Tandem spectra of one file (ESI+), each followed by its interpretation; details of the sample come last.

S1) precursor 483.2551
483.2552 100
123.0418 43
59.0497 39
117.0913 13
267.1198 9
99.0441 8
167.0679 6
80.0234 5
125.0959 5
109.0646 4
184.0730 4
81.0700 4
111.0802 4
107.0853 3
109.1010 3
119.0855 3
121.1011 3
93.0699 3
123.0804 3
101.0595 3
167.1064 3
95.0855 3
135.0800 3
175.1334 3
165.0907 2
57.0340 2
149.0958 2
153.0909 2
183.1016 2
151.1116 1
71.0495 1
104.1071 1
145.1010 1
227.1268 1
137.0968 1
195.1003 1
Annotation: Ion formula probably C23H40NaO9+. This ion alone may not settle the call. (p = 0.66). Retention time: 231 s.
Fragment ions: 59.0497: C3H7O+; 81.0700: C6H9+; 93.0699: C7H9+; 95.0855: C7H11+; 99.0441: C5H7O2+; 101.0595: C5H9O2+; 107.0853: C8H11+; 109.0646: C7H9O+; 109.1010: C8H13+; 111.0802: C7H11O+; 117.0913: C6H13O2+; 119.0855: C9H11+; 123.0418: C5H8NaO2+; 135.0800: C9H11O+; 167.0679: C7H12NaO3+; 167.1064: C10H15O2+; 175.1334: C9H19O3+; 267.1198: C12H20NaO5+; 483.2552: C23H40NaO9+ precursor

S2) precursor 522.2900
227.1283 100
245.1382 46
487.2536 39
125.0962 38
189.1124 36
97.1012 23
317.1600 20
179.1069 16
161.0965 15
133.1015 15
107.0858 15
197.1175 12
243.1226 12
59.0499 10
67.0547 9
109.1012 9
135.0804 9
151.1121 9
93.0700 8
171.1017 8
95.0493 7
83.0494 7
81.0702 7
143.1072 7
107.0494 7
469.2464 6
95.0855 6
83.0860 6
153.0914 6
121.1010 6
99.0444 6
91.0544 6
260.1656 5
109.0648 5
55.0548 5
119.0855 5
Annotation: Ion formula probably C24H44NO11+. Retention time: 231 s.
Fragment ions: 55.0548: C4H7+; 59.0499: C3H7O+; 67.0547: C5H7+; 81.0702: C6H9+; 83.0494: C5H7O+; 83.0860: C6H11+; 91.0544: C7H7+; 93.0700: C7H9+; 95.0493: C6H7O+; 95.0855: C7H11+; 97.1012: C7H13+; 99.0444: C5H7O2+; 107.0494: C7H7O+; 107.0858: C8H11+; 109.0648: C7H9O+; 109.1012: C8H13+; 119.0855: C9H11+; 135.0804: C9H11O+; 143.1072: C8H15O2+; 151.1121: C10H15O+; 153.0914: C9H13O2+; 161.0965: C11H13O+; 171.1017: C9H15O3+; 179.1069: C11H15O2+; 189.1124: C9H17O4+; 197.1175: C11H17O3+; 227.1283: C12H19O4+; 243.1226: C12H19O5+; 245.1382: C12H21O5+; 260.1656: C16H22NO2+; 317.1600: C15H25O7+; 469.2464: C24H37O9+ (loss of 2 H2O + NH3); 487.2536: C24H39O10+ (loss of H2O + NH3)

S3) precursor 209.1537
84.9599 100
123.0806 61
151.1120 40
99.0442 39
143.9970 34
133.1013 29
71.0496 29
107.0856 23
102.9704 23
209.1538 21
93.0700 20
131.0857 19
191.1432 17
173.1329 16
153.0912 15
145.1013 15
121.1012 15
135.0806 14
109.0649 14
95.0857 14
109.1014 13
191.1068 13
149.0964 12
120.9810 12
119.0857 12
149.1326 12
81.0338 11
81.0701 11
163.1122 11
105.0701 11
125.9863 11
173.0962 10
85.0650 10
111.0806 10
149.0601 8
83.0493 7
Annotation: Ion C13H21O2+, likely [M+H]+ of C13H20O2; structure open. (p = 0.78). Retention time: 232 s.
Structure candidates for C13H20O2 [M+H]+, most likely first: 25% CC(=O)C=CC12OC1(C)CCCC2(C)C; 9% hydroxy-beta-ionone, CC(=O)C=CC1=C(C)CC(O)CC1(C)C; 66% other
Fragment ions: 71.0496: C4H7O+; 81.0338: C5H5O+; 81.0701: C6H9+; 83.0493: C5H7O+; 85.0650: C5H9O+; 93.0700: C7H9+; 95.0857: C7H11+; 99.0442: C5H7O2+; 105.0701: C8H9+; 107.0856: C8H11+; 109.0649: C7H9O+; 109.1014: C8H13+; 111.0806: C7H11O+ (loss of C6H10O); 119.0857: C9H11+ (loss of C4H10O2); 131.0857: C10H11+ (loss of C3H10O2); 135.0806: C9H11O+ (loss of C4H10O); 145.1013: C11H13+ (loss of C2H8O2); 149.0964: C10H13O+ (loss of C3H8O); 149.1326: C11H17+ (loss of C2H4O2); 151.1120: C10H15O+ (loss of C3H6O); 153.0912: C9H13O2+ (loss of C4H8); 163.1122: C11H15O+ (loss of C2H6O); 173.1329: C13H17+ (loss of 2 H2O); 191.1432: C13H19O+ (loss of H2O); 209.1538: C13H21O2+ precursor

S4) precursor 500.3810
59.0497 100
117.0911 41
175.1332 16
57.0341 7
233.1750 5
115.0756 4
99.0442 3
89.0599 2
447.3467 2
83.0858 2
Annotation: Likely PPG (8), CC(O)COC(C)COC(C)COC(C)COC(C)COC(C)COC(C)COC(C)CO (C24H50O9, [M+NH4]+). Class: Organooxygen compounds. (p = 0.72). Retention time: 232 s.
Structure candidates for C24H50O9 [M+NH4]+, most likely first: 72% PPG (8), CC(O)COC(C)COC(C)COC(C)COC(C)COC(C)COC(C)COC(C)CO; 6% CC(O)COC(C)COC(C)COC(C)COCC(C)OCC(C)OCC(C)OCC(C)O; 22% other
Fragment ions: 57.0341: C3H5O+; 59.0497: C3H7O+; 117.0911: C6H13O2+; 175.1332: C9H19O3+; 233.1750: C12H25O4+

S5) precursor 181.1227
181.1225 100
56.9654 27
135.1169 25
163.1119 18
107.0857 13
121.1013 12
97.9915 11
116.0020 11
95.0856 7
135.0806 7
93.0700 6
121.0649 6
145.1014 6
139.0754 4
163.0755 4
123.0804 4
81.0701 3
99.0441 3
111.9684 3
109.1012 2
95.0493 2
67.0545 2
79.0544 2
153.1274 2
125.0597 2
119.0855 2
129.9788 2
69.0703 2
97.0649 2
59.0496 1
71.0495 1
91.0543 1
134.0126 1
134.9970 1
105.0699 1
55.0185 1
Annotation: Tentatively Dihydroactinidiolide, CC1(C)CCCC2(C)OC(=O)C=C12 (C11H16O2, [M+H]+). (p = 0.53). Retention time: 232 s.
Structure candidates for C11H16O2 [M+H]+, most likely first: 53% Dihydroactinidiolide, CC1(C)CCCC2(C)OC(=O)C=C12; 3% 6,6,8-trimethyl-2-oxabicyclo[3.3.1]non-7-en-3-one, CC1=CC(C)(C)C2CC(=O)OC1C2; 3% 5-(but-3-en-1-yl)-3-propylfuran-2(5H)-one, C=CCCC1C=C(CCC)C(=O)O1; 41% other
Fragment ions: 55.0185: C3H3O+; 59.0496: C3H7O+; 67.0545: C5H7+; 69.0703: C5H9+; 71.0495: C4H7O+; 79.0544: C6H7+; 81.0701: C6H9+; 91.0543: C7H7+ (loss of C4H10O2); 93.0700: C7H9+ (loss of C4H8O2); 95.0493: C6H7O+ (loss of C5H10O); 95.0856: C7H11+ (loss of C4H6O2); 97.0649: C6H9O+ (loss of C5H8O); 99.0441: C5H7O2+ (loss of C6H10); 105.0699: C8H9+ (loss of C3H8O2); 107.0857: C8H11+ (loss of C3H6O2); 109.1012: C8H13+ (loss of C3H4O2); 119.0855: C9H11+ (loss of C2H6O2); 121.0649: C8H9O+ (loss of C3H8O); 125.0597: C7H9O2+ (loss of C4H8); 135.0806: C9H11O+ (loss of C2H6O); 135.1169: C10H15+ (loss of CH2O2); 139.0754: C8H11O2+ (loss of C3H6); 145.1014: C11H13+ (loss of 2 H2O); 153.1274: C10H17O+ (loss of CO); 163.1119: C11H15O+ (loss of H2O); 181.1225: C11H17O2+ precursor

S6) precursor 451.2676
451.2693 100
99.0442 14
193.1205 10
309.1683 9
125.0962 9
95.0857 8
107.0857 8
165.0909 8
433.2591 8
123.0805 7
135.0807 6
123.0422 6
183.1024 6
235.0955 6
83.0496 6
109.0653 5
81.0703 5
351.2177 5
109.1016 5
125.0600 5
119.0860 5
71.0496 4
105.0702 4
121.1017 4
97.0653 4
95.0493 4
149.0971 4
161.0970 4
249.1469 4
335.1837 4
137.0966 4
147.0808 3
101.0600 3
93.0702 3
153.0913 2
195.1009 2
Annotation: Candidate ion formulas, none certain: C23H40NaO7+ (100% of fragment height). Losses from the precursor: H2O to 433.2591. Fragments with one fitting formula: 149.0971 C10H13O+, 137.0966 C9H13O+, 125.0600 C7H9O2+, 119.0860 C9H11+, 109.1016 C8H13+, 109.0653 C7H9O+, 107.0857 C8H11+, 105.0702 C8H9+, 97.0653 C6H9O+, 95.0857 C7H11+, 93.0702 C7H9+, 83.0496 C5H7O+, 81.0703 C6H9+, 71.0496 C4H7O+. Retention time: 233 s.

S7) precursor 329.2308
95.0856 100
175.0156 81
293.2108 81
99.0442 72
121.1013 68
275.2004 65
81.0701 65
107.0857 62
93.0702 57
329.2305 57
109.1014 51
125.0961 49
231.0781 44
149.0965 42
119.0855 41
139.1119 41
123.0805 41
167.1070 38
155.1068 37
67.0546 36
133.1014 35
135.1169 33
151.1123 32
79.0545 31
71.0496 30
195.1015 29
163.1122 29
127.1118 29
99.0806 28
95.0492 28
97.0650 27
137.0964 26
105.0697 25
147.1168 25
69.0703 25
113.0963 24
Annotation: Ion C18H33O5+, likely [M+H]+ of C18H32O5; structure open. (p = 0.86). Retention time: 233 s.
Fragment ions: 67.0546: C5H7+; 69.0703: C5H9+; 71.0496: C4H7O+; 79.0545: C6H7+; 81.0701: C6H9+; 93.0702: C7H9+; 95.0492: C6H7O+; 95.0856: C7H11+; 97.0650: C6H9O+; 99.0442: C5H7O2+; 99.0806: C6H11O+; 105.0697: C8H9+; 107.0857: C8H11+; 109.1014: C8H13+; 113.0963: C7H13O+; 119.0855: C9H11+; 127.1118: C8H15O+; 135.1169: C10H15+; 137.0964: C9H13O+; 139.1119: C9H15O+; 147.1168: C11H15+; 149.0965: C10H13O+; 151.1123: C10H15O+; 155.1068: C9H15O2+; 163.1122: C11H15O+; 167.1070: C10H15O2+; 275.2004: C18H27O2+ (loss of 3 H2O); 293.2108: C18H29O3+ (loss of 2 H2O); 329.2305: C18H33O5+ precursor

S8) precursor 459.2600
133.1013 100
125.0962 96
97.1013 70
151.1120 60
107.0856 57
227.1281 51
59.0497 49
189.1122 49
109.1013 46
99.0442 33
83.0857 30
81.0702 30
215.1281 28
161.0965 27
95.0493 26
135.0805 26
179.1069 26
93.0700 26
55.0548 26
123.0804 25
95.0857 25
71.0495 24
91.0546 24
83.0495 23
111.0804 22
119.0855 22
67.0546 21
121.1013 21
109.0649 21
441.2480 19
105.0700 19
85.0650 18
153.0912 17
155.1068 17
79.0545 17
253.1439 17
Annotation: Ion formula probably C23H39O9+. (p = 0.83). Retention time: 233 s.
Fragment ions: 55.0548: C4H7+; 59.0497: C3H7O+; 67.0546: C5H7+; 71.0495: C4H7O+; 79.0545: C6H7+; 81.0702: C6H9+; 83.0495: C5H7O+; 83.0857: C6H11+; 85.0650: C5H9O+; 91.0546: C7H7+; 93.0700: C7H9+; 95.0493: C6H7O+; 95.0857: C7H11+; 97.1013: C7H13+; 99.0442: C5H7O2+; 105.0700: C8H9+; 107.0856: C8H11+; 109.0649: C7H9O+; 109.1013: C8H13+; 111.0804: C7H11O+; 119.0855: C9H11+; 135.0805: C9H11O+; 151.1120: C10H15O+; 153.0912: C9H13O2+; 155.1068: C9H15O2+; 161.0965: C11H13O+; 179.1069: C11H15O2+; 189.1122: C9H17O4+; 215.1281: C11H19O4+; 227.1281: C12H19O4+; 253.1439: C14H21O4+; 441.2480: C23H37O8+ (loss of H2O)

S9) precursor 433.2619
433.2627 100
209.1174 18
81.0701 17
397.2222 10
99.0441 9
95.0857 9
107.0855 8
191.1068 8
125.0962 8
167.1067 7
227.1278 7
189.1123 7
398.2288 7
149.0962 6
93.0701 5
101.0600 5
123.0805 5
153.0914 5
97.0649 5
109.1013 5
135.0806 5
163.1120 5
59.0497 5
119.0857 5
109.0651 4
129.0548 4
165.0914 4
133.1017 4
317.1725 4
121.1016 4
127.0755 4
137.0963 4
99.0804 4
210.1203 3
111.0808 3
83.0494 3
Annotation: Ion formula probably C21H38NO8+. The selected precursor is its M+1 isotope peak. (p = 0.70). Retention time: 234 s.

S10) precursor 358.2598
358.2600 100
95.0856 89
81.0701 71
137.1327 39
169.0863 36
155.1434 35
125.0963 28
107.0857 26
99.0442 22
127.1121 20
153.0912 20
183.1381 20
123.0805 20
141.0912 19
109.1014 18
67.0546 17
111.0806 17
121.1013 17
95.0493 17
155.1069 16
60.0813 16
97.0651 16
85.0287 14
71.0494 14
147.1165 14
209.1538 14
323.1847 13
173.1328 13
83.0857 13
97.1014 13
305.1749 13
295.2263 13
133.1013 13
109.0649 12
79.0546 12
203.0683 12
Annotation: Ion formula probably C19H36NO5+. (p = 0.74). Retention time: 234 s.
Fragment ions: 60.0813: C3H10N+; 67.0546: C5H7+; 71.0494: C4H7O+; 79.0546: C6H7+; 81.0701: C6H9+; 83.0857: C6H11+; 85.0287: C4H5O2+; 95.0493: C6H7O+; 95.0856: C7H11+; 97.0651: C6H9O+; 97.1014: C7H13+; 99.0442: C5H7O2+; 107.0857: C8H11+; 109.0649: C7H9O+; 109.1014: C8H13+; 111.0806: C7H11O+; 127.1121: C8H15O+; 137.1327: C10H17+; 141.0912: C8H13O2+; 147.1165: C11H15+; 153.0912: C9H13O2+; 155.1069: C9H15O2+; 155.1434: C10H19O+; 169.0863: C9H13O3+; 173.1328: C13H17+; 183.1381: C11H19O2+; 209.1538: C13H21O2+; 295.2263: C18H31O3+ (loss of CH5NO2); 358.2600: C19H36NO5+ precursor

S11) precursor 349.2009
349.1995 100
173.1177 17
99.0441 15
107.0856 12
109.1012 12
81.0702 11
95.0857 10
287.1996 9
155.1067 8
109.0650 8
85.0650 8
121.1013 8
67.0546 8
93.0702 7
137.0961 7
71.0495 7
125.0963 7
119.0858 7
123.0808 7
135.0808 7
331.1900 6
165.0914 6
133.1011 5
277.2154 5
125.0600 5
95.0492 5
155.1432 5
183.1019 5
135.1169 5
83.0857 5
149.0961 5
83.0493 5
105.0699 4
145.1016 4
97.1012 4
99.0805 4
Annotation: Ion formula probably C18H30NaO5+. (p = 0.67). Retention time: 235 s.
Fragment ions: 67.0546: C5H7+; 71.0495: C4H7O+; 81.0702: C6H9+; 83.0493: C5H7O+; 83.0857: C6H11+; 85.0650: C5H9O+; 93.0702: C7H9+; 95.0492: C6H7O+; 95.0857: C7H11+; 97.1012: C7H13+; 99.0441: C5H7O2+; 99.0805: C6H11O+; 105.0699: C8H9+; 107.0856: C8H11+; 109.0650: C7H9O+; 109.1012: C8H13+; 119.0858: C9H11+; 125.0600: C7H9O2+; 135.0808: C9H11O+; 135.1169: C10H15+; 137.0961: C9H13O+; 145.1016: C11H13+; 149.0961: C10H13O+; 155.1067: C9H15O2+; 155.1432: C10H19O+; 165.0914: C10H13O2+; 173.1177: C9H17O3+; 183.1019: C10H15O3+; 287.1996: C17H28NaO2+ (loss of CH2O3); 331.1900: C18H28NaO4+ (loss of H2O); 349.1995: C18H30NaO5+ precursor

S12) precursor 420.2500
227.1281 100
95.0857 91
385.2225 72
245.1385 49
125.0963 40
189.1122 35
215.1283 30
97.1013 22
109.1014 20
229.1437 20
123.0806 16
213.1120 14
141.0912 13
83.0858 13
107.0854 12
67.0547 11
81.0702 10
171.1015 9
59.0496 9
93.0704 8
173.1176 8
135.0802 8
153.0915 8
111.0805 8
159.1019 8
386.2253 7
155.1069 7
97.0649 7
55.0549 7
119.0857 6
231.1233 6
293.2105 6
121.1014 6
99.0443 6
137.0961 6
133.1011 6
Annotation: Fragments with one fitting formula: 159.1019 C8H15O3+, 119.0857 C9H11+, 109.1014 C8H13+, 107.0854 C8H11+, 97.1013 C7H13+, 95.0857 C7H11+, 93.0704 C7H9+, 83.0858 C6H11+, 81.0702 C6H9+, 67.0547 C5H7+, 59.0496 C3H7O+, 55.0549 C4H7+. Retention time: 235 s.

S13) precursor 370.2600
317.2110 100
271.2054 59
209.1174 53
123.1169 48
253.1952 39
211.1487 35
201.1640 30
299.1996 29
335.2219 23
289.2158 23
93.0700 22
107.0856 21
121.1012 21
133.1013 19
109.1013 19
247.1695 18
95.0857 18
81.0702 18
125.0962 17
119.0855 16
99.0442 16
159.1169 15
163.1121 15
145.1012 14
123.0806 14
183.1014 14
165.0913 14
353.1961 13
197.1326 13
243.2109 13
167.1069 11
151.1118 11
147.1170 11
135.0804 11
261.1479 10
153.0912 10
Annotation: Ion formula probably C20H36NO5+. (p = 0.59). Retention time: 235 s.
Fragment ions: 81.0702: C6H9+; 93.0700: C7H9+; 95.0857: C7H11+; 99.0442: C5H7O2+; 107.0856: C8H11+; 109.1013: C8H13+; 119.0855: C9H11+; 123.1169: C9H15+; 135.0804: C9H11O+; 145.1012: C11H13+; 147.1170: C11H15+; 151.1118: C10H15O+; 153.0912: C9H13O2+; 159.1169: C12H15+; 163.1121: C11H15O+; 165.0913: C10H13O2+; 167.1069: C10H15O2+; 183.1014: C10H15O3+; 197.1326: C15H17+; 201.1640: C15H21+; 209.1174: C12H17O3+; 243.2109: C18H27+; 253.1952: C19H25+; 271.2054: C19H27O+ (loss of CH9NO4); 289.2158: C19H29O2+ (loss of CH7NO3); 299.1996: C20H27O2+ (loss of H9NO3); 317.2110: C20H29O3+ (loss of 2 H2O + NH3); 335.2219: C20H31O4+ (loss of H2O + NH3)

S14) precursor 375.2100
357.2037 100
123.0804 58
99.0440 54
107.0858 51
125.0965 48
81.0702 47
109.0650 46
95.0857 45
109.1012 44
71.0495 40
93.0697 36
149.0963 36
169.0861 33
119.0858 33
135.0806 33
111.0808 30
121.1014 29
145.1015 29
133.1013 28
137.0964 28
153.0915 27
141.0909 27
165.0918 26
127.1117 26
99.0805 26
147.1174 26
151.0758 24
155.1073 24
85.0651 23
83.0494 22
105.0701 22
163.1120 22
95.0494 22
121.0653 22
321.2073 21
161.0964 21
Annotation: Fragments with one fitting formula: 155.1073 C9H15O2+, 147.1174 C11H15+, 145.1015 C11H13+, 137.0964 C9H13O+, 121.0653 C8H9O+, 119.0858 C9H11+, 111.0808 C7H11O+, 109.1012 C8H13+, 107.0858 C8H11+, 105.0701 C8H9+, 95.0857 C7H11+, 93.0697 C7H9+, 85.0651 C5H9O+, 81.0702 C6H9+, 71.0495 C4H7O+. Retention time: 236 s.

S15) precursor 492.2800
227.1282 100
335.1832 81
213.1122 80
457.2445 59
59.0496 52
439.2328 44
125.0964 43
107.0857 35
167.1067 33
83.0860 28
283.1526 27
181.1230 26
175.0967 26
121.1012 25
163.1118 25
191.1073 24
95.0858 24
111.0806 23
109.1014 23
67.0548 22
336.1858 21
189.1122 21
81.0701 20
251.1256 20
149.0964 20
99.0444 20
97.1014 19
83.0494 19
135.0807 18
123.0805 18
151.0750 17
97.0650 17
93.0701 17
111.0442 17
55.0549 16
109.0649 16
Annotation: Ion formula probably C23H42NO10+. Retention time: 236 s.
Fragment ions: 55.0549: C4H7+; 59.0496: C3H7O+; 67.0548: C5H7+; 81.0701: C6H9+; 83.0494: C5H7O+; 83.0860: C6H11+; 93.0701: C7H9+; 95.0858: C7H11+; 97.0650: C6H9O+; 97.1014: C7H13+; 99.0444: C5H7O2+; 107.0857: C8H11+; 109.0649: C7H9O+; 109.1014: C8H13+; 111.0442: C6H7O2+; 111.0806: C7H11O+; 135.0807: C9H11O+; 149.0964: C10H13O+; 151.0750: C9H11O2+; 163.1118: C11H15O+; 167.1067: C10H15O2+; 175.0967: C8H15O4+; 181.1230: C11H17O2+; 189.1122: C9H17O4+; 191.1073: C12H15O2+; 213.1122: C11H17O4+; 227.1282: C12H19O4+; 283.1526: C15H23O5+; 439.2328: C23H35O8+ (loss of 2 H2O + NH3); 457.2445: C23H37O9+ (loss of H2O + NH3)

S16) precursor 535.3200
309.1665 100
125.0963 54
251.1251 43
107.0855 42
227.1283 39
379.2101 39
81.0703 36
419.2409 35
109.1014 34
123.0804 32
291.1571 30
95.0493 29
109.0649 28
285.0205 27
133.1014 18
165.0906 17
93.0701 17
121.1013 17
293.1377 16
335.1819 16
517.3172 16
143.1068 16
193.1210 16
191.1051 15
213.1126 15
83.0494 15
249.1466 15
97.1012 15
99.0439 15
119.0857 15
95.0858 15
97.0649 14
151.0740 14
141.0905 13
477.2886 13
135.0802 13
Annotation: Fragments with one fitting formula: 119.0857 C9H11+, 109.1014 C8H13+, 107.0855 C8H11+, 97.1012 C7H13+, 95.0858 C7H11+, 93.0701 C7H9+, 81.0703 C6H9+. Retention time: 236 s.

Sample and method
Organism or sample type: Homo sapiens
Acquired on: Q Exactive
Sample: clinical group: healthy; extract: ethanol-water (9:1); material: vagina; method: C18 positive ESI, Q Exactive
Dataset: Amerindians UrbanizationGradient
